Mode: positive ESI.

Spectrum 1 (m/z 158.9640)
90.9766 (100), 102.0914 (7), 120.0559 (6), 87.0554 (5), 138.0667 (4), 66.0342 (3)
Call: Likely inorganic or metal-containing ion. A better scan would help confirm this. tR 7.2 min.

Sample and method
MS platform: Q Exactive
Study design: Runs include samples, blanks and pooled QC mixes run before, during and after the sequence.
Project: Laboratory UC Berkeley Metabolomics
Tags: metabolomics, LC/MS
